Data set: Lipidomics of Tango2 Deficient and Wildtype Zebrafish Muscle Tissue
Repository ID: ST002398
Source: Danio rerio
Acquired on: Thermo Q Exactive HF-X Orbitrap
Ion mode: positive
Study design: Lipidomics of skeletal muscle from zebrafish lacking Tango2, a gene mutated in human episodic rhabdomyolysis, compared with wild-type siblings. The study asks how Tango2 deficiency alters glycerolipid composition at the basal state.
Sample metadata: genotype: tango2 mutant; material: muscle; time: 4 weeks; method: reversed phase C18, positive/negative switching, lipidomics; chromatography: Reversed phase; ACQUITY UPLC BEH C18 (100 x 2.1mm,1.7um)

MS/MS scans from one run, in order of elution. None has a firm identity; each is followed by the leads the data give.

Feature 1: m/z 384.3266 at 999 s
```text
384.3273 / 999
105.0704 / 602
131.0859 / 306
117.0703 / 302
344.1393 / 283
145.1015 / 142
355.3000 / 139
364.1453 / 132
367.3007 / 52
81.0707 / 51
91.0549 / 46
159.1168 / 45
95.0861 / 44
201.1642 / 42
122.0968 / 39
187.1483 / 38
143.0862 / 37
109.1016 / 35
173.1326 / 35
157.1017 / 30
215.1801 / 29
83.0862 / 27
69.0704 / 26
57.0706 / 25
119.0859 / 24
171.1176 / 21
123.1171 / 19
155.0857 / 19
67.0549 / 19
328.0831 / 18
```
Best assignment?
Fragments: 367.3007 C26H39O+, 355.3000 C25H39O+, 145.1015 C11H13+, 131.0859 C10H11+, 117.0703 C9H9+, 105.0704 C8H9+. Tentative composition C26H42NO+. Possibly formed in the source.

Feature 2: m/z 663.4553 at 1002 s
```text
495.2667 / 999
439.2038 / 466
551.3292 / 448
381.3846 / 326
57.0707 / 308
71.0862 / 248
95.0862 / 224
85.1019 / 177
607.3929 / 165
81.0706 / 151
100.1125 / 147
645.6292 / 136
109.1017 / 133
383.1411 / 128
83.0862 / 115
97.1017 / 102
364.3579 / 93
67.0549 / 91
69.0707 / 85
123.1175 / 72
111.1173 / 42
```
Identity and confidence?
Tentatively Tris(2,4-di-tert-butylphenyl)phosphate, CC(C)(C)c1ccc(OP(=O)(Oc2ccc(C(C)(C)C)cc2C(C)(C)C)Oc2ccc(C(C)(C)C)cc2C(C)(C)C)c(C(C)(C)C)c1 or a related isomer (C42H63O4P, [M+H]+). This scan alone may not settle the call.
Chance of each structure for C42H63O4P [M+H]+: Tris(2,4-di-tert-butylphenyl)phosphate, CC(C)(C)c1ccc(OP(=O)(Oc2ccc(C(C)(C)C)cc2C(C)(C)C)Oc2ccc(C(C)(C)C)cc2C(C)(C)C)c(C(C)(C)C)c1: 0.14; tris(3,5-ditert-butylphenyl) phosphate, CC(C)(C)c1cc(OP(=O)(Oc2cc(C(C)(C)C)cc(C(C)(C)C)c2)Oc2cc(C(C)(C)C)cc(C(C)(C)C)c2)cc(C(C)(C)C)c1: 0.03; other: 0.83

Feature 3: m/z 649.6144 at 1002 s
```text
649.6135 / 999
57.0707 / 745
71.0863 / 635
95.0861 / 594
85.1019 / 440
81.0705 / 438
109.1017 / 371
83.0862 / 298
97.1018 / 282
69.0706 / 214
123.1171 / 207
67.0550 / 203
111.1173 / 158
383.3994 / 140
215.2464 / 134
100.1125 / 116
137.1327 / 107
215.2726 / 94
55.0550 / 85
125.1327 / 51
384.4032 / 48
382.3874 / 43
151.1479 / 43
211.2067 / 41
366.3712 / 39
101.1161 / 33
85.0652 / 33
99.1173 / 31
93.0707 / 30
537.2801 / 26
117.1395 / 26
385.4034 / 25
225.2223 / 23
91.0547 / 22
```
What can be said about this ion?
Peaks explained: 95.0861 C7H11+, 71.0863 C5H11+, 57.0707 C4H9+. Tentative composition C42H81O4+.

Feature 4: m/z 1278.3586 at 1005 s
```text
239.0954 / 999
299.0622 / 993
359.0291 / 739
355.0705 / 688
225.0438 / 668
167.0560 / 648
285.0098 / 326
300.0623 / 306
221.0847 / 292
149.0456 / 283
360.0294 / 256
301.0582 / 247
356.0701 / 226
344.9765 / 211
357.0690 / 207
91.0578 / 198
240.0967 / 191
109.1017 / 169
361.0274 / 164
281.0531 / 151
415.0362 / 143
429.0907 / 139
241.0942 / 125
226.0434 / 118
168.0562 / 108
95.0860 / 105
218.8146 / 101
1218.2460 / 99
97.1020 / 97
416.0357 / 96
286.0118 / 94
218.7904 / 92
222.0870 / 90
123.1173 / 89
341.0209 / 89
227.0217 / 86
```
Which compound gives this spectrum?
Fragments with one fitting formula: 168.0562 C10H6N3+, 123.1173 C9H15+, 109.1017 C8H13+, 97.1020 C7H13+, 95.0860 C7H11+.

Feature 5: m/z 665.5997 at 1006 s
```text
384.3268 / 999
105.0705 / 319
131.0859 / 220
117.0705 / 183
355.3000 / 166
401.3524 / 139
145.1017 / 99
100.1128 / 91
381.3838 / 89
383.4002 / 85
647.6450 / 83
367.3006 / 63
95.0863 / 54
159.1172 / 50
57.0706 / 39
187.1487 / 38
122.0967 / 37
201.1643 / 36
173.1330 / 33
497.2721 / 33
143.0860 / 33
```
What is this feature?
Peaks explained: 384.3268 C26H42NO+, 131.0859 C10H11+, 105.0705 C8H9+. Tentative composition C44H77N2O2+.
Chance of each structure for C44H76N2O2 [M+H]+: CCCCCCCCC=CCCCCCCCC(=O)NCc1cccc(CNC(=O)CCCCCCCC=CCCCCCCCC)c1: 0.08; CCCCCCCCC=CCCCCCCCC(=O)NCc1ccc(CNC(=O)CCCCCCCC=CCCCCCCCC)cc1: 0.05; other: 0.87

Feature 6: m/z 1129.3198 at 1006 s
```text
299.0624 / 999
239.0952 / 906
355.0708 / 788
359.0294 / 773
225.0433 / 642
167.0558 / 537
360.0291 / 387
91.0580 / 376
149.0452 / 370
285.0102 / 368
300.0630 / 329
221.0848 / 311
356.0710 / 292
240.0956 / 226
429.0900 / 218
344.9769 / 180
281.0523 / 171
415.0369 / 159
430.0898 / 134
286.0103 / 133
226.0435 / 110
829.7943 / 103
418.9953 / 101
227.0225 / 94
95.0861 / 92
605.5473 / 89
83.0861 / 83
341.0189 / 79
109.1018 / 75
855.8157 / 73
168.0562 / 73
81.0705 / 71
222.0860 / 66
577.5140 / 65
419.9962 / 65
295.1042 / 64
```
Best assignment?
Fragments with one fitting formula: 149.0452 C5H9O5+, 109.1018 C8H13+, 95.0861 C7H11+, 83.0861 C6H11+, 81.0705 C6H9+.

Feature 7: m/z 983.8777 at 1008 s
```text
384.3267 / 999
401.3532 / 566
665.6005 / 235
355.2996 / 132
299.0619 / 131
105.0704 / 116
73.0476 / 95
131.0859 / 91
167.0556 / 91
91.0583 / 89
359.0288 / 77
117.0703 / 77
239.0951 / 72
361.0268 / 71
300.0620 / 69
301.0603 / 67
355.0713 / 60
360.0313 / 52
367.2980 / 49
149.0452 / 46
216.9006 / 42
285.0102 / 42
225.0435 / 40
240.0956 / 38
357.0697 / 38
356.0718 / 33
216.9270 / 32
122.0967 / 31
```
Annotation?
Fragments with one fitting formula: 131.0859 C10H11+, 117.0703 C9H9+, 105.0704 C8H9+.

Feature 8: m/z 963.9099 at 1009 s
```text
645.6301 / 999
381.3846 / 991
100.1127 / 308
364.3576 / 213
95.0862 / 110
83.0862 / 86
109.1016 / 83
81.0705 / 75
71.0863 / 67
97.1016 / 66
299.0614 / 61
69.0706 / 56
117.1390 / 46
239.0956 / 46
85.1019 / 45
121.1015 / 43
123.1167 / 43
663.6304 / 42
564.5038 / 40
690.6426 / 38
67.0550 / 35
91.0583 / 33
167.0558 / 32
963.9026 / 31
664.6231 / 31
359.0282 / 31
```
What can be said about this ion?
Tentative composition C60H119N2O6+. This ion alone may not settle the call.

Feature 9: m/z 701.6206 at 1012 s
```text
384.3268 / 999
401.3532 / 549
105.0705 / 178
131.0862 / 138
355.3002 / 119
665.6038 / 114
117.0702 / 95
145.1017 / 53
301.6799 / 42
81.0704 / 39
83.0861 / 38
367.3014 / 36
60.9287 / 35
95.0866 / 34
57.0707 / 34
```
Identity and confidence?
Tentative composition C44H81N2O4+. Class: Fatty Acyls.
Chance of each structure for C44H80N2O4 [M+H]+: CCCCCCC(O)CCCCCCCCCCC(=O)NCc1cccc(CNC(=O)CCCCCCCCCCC(O)CCCCCC)c1: 0.32; other: 0.68

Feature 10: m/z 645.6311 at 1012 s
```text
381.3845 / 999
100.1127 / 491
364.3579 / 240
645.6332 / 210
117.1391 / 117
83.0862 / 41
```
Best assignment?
Fragment formulas: 381.3845 C24H49N2O+, 364.3579 C24H46NO+, 117.1391 C6H17N2+, 100.1127 C6H14N+. Tentatively N-[6-[[(Z)-octadec-9-enoyl]amino]hexyl]octadec-9-enamide, CCCCCCCCC=CCCCCCCCC(=O)NCCCCCCNC(=O)CCCCCCCC=CCCCCCCCC or a related isomer (C42H80N2O2, [M+H]+).
Chance of each structure for C42H80N2O2 [M+H]+: N-[6-[[(Z)-octadec-9-enoyl]amino]hexyl]octadec-9-enamide, CCCCCCCCC=CCCCCCCCC(=O)NCCCCCCNC(=O)CCCCCCCC=CCCCCCCCC: 0.44; other: 0.56

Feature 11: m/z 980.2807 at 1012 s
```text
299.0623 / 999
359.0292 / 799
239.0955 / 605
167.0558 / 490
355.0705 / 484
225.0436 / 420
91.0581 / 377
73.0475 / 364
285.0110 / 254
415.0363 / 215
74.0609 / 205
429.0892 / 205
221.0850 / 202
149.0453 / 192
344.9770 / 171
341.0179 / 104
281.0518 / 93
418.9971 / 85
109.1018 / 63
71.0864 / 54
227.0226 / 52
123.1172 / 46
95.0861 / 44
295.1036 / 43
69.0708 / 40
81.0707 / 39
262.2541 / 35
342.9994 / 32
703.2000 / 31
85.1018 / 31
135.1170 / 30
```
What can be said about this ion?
Likely siloxane background ion.

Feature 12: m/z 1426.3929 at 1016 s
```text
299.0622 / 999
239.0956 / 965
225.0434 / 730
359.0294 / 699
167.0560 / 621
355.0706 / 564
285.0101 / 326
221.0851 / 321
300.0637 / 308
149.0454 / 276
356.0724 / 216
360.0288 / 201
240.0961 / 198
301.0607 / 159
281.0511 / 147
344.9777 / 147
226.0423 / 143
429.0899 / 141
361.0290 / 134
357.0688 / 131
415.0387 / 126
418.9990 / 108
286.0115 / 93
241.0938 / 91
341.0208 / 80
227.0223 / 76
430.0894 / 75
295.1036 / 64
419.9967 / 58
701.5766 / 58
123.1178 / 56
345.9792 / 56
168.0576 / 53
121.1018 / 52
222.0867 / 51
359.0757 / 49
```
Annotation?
Fragments with one fitting formula: 149.0454 C5H9O5+, 123.1178 C9H15+, 121.1018 C9H13+.

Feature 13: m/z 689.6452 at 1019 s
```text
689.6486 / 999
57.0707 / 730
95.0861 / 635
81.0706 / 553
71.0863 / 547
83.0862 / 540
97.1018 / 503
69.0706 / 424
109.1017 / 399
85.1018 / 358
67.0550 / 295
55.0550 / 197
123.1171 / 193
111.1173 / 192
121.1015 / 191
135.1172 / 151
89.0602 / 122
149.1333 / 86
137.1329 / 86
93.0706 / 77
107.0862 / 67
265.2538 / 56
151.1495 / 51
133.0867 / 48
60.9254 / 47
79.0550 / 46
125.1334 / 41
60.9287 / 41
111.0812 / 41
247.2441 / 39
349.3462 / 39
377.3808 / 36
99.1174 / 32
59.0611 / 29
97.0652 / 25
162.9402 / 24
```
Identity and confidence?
Tentative composition C45H85O4+.

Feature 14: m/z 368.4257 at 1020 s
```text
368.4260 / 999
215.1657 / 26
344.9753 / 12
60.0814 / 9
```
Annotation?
Tentative composition C25H54N+. This scan alone may not settle the call.

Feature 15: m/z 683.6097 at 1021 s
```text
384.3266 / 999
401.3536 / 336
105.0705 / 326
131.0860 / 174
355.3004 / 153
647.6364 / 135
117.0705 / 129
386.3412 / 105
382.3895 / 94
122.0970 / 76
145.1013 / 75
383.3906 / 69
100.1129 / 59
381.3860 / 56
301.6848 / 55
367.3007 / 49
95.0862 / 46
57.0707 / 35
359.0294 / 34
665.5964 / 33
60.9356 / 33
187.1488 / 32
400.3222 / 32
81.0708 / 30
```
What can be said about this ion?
Formula candidates: C44H79N2O3+ 0.88. Top candidate: [M+H]+ of C44H78N2O3. Under C44H79N2O3+: fragment formulas: 401.3536 C26H45N2O+, 384.3266 C26H42NO+, 105.0705 C8H9+.

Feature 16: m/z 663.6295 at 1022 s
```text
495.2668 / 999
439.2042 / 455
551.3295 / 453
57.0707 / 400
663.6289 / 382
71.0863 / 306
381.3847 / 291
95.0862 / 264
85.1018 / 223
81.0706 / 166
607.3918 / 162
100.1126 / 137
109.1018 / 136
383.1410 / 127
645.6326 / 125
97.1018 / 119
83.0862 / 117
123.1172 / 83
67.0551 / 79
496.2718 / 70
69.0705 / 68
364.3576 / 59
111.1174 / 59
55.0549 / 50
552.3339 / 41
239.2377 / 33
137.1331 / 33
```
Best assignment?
Tentative composition C43H83O4+. This scan alone may not settle the call. Some main peaks are unassigned, so the spectrum may be mixed.
